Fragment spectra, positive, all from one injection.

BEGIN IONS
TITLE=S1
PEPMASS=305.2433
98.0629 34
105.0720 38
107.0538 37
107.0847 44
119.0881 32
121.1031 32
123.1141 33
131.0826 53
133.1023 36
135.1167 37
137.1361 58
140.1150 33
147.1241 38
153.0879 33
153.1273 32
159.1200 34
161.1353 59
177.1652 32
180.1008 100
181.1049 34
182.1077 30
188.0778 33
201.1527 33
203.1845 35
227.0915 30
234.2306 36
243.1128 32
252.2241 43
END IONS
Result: The ion is C18H34NaO2+. This ion alone may not settle the call. Some main peaks are unassigned, so the spectrum may be mixed. Elutes at 689 s.

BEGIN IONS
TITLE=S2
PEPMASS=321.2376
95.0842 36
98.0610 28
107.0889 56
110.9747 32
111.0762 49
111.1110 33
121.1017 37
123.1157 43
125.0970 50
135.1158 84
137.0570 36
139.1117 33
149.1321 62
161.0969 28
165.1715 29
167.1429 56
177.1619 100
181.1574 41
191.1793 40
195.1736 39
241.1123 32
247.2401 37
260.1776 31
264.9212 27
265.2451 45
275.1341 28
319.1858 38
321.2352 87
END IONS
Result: Small ions: 121.1017 C9H13+. Elutes at 690 s.

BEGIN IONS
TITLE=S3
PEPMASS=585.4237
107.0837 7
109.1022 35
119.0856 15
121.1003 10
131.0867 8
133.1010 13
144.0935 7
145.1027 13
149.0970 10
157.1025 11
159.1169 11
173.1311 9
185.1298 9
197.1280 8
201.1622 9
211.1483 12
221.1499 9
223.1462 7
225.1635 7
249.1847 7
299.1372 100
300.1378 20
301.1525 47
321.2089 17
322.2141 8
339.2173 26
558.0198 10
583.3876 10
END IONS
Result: Small ions: 159.1169 C12H15+, 149.0970 C10H13O+, 133.1010 C10H13+, 121.1003 C9H13+, 119.0856 C9H11+. Elutes at 691 s.

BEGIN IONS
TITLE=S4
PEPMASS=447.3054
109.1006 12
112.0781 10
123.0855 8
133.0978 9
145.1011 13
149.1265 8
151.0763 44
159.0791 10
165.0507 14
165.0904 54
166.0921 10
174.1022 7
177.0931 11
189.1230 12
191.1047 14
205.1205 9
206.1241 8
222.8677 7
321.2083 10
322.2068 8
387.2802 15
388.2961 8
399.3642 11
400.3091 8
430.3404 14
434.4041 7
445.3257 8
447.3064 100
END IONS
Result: Small ions: 174.1022 C10H12N3+, 145.1011 C11H13+, 109.1006 C8H13+. Elutes at 692 s.

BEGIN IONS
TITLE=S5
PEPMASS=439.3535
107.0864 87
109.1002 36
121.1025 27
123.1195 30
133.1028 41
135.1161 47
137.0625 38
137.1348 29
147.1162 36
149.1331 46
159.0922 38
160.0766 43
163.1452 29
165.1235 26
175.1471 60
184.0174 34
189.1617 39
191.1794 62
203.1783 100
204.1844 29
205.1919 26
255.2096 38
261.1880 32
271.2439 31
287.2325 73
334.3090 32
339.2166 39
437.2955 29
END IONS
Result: The ion is C30H47O2+. A better scan would help confirm this. Some main peaks are unassigned, so the spectrum may be mixed. Elutes at 697 s.

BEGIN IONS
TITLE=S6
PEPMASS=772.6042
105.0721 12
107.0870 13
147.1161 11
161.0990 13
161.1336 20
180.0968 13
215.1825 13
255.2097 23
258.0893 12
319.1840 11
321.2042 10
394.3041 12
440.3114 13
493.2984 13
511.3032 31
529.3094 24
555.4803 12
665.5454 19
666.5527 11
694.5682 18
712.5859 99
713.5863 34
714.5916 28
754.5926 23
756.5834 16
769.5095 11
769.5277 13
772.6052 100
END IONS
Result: Neutral losses: H2O to 754.5926, C2H4O2 to 712.5859. Small ions: 147.1161 C11H15+. Elutes at 700 s.

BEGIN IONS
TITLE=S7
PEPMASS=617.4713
198.0322 5
289.9477 5
311.9422 5
319.2236 100 C18H32NaO3+
320.2244 22
321.2383 71 C18H34NaO3+
322.2388 13
323.2451 5
331.9531 5
335.1671 5
337.1979 5 C17H30NaO5+
339.2178 10 C19H31O5+
352.1786 6
355.2130 6 C19H31O6+
357.2217 4
393.9650 8
455.9889 4
457.9921 7
476.0424 5
477.9877 9
509.2859 5
540.0059 18
558.0154 6
581.4289 4
614.4425 12
615.4506 30
615.7285 5
617.4736 48 C36H66NaO6+ (precursor)
END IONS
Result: C36H66NaO6+; most likely C36H66O6 as [M+Na]+. No structure assigned. A better scan would help confirm this. Elutes at 701 s.

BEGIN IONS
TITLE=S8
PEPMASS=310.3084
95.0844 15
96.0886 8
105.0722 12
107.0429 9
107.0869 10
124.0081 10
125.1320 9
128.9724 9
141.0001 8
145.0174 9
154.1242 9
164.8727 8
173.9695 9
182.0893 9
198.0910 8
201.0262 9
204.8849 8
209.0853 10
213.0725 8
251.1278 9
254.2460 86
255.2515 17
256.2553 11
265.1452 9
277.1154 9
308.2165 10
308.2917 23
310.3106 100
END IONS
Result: Neutral losses: C4H8 to 254.2460. Small ions: 125.1320 C9H17+. Elutes at 702 s.

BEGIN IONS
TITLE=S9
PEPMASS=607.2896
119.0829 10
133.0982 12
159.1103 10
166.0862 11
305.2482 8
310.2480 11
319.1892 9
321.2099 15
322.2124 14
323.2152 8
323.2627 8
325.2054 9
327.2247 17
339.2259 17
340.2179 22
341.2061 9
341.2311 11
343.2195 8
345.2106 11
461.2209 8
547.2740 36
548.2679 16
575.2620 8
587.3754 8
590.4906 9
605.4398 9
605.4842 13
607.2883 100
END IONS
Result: Tentative composition C36H39N4O5+. A better scan would help confirm this. Elutes at 702 s.

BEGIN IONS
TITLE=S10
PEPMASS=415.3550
95.0860 2
111.0427 2
111.1165 1
123.0801 4
135.0788 1
151.0755 100 C9H11O2+
152.0785 12
153.0818 1
165.0914 2
173.0937 1
176.0825 1
177.0907 6 C11H13O2+
178.0946 2
191.1060 22 C12H15O2+
192.1099 5
205.1209 6
206.1243 1
219.1375 1
END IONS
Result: C28H47O2+; most likely C28H46O2 as [M+H]+. No structure assigned. Elutes at 705 s.
Possible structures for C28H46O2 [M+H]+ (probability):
- CC(C)=CCCC(C)CCCC(C)CCCC1(C)CCc2cc(O)c(C)c(C)c2O1 (0.28)
- CC(C)=CCCC(C)CCCC(C)CCCC1(C)CCc2c(C)c(O)cc(C)c2O1 (0.13)
- something else (0.59)

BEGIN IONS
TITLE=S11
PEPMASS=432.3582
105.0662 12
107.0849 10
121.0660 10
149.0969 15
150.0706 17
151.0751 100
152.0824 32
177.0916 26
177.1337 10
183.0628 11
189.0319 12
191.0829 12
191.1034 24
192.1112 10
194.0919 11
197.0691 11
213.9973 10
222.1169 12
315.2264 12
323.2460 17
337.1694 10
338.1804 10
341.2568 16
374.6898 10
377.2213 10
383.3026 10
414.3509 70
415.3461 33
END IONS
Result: Small ions: 149.0969 C10H13O+, 107.0849 C8H11+. Elutes at 707 s.

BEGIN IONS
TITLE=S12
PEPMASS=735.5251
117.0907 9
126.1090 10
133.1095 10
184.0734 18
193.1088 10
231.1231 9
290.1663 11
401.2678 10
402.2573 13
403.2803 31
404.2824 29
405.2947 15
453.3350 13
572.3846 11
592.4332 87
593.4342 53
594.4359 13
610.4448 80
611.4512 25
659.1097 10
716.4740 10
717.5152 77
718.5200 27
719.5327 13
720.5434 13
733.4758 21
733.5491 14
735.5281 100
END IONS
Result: Tentative composition C41H77NaO7P+. This ion alone may not settle the call. Elutes at 708 s.

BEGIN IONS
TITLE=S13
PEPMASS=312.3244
93.0713 8
102.0873 7
112.0825 8
116.1108 8
117.1101 10
119.0500 9
125.0986 8
129.0696 9
138.0896 8
139.0032 8
159.1153 9
160.0078 8
174.9842 8
198.8902 8
201.0967 8
206.1031 10
238.2566 8
245.1158 8
254.2521 17
255.2515 8
256.2634 100 C16H34NO+ loss of C4H8
257.2648 13
268.3000 9 C18H38N+ loss of C2H4O
269.0711 8
274.2736 8
295.1201 8
296.1364 9
312.3252 66 C20H42NO+ (precursor)
END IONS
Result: Tentative composition C20H42NO+. Elutes at 711 s.
Possible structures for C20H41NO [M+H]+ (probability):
- N-tert-butylhexadecanamide, CCCCCCCCCCCCCCCC(=O)NC(C)(C)C (0.07)
- N-butylhexadecanamide, CCCCCCCCCCCCCCCC(=O)NCCCC (0.07)
- something else (0.86)

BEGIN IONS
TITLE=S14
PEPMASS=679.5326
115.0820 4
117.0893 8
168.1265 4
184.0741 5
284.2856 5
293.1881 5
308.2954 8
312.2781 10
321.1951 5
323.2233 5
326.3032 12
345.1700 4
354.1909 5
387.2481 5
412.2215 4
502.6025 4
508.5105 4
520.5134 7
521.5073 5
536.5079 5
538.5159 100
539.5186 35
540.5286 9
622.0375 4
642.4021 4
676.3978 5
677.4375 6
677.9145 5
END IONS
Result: The ion is C36H76N2O7P+. A better scan would help confirm this. Elutes at 712 s.

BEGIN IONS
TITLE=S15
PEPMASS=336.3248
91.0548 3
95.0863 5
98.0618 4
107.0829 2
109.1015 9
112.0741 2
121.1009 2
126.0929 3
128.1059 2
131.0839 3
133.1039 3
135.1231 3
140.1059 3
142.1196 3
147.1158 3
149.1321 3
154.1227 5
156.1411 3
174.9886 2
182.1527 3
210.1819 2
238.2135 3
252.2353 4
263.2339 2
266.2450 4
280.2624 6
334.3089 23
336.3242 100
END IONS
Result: Tentative composition C22H42NO+. Elutes at 712 s.

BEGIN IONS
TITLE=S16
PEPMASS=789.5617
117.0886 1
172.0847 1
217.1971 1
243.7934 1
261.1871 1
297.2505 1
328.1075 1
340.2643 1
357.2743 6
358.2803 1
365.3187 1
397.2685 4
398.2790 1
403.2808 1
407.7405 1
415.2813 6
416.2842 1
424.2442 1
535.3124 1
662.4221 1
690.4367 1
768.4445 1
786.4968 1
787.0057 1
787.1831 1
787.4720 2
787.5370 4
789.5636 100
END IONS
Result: The ion is C48H78NaO7+. This ion alone may not settle the call. Elutes at 715 s.

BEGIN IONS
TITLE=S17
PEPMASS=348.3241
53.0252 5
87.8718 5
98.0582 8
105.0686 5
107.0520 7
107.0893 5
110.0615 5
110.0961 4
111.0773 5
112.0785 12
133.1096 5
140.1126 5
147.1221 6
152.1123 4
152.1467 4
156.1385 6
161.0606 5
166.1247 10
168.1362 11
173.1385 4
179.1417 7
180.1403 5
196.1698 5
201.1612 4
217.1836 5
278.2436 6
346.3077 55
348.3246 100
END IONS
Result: Small ions: 156.1385 C9H18NO+, 110.0961 C7H12N+. Elutes at 719 s.

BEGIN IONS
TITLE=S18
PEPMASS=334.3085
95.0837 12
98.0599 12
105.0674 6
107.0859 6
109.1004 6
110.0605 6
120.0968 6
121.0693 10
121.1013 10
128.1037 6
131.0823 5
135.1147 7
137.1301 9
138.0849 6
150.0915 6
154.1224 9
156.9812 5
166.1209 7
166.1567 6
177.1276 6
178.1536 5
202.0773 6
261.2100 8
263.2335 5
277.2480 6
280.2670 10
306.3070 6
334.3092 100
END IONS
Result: Tentative composition C22H40NO+. A better scan would help confirm this. Elutes at 728 s.

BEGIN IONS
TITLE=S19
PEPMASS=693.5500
102.0906 6 C5H12NO+
132.0897 6
137.1300 7
175.1358 7
245.1399 6
253.2617 6
255.1593 7 C14H23O4+
281.2461 7 C18H33O2+
286.2741 6 C17H36NO2+
315.2687 6 C22H35O+
319.2158 6
325.1726 6
326.3062 12 C20H40NO2+
355.2579 11 C19H35N2O4+
356.2556 8 C16H39NO5P+
356.2667 10
357.2790 12 C24H37O2+
358.3059 19
368.1923 6
395.2589 7
399.2556 7
480.8335 6
534.5170 14
552.5314 100
553.5358 48
554.5410 9
674.9199 7
691.5170 14
END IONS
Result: Tentative composition C37H78N2O7P+. A better scan would help confirm this. Elutes at 734 s.

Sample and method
Organism: Homo sapiens
MS platform: maXis
Material: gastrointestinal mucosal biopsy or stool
Method: aqueous extract, maXis
Dataset: Human dataset
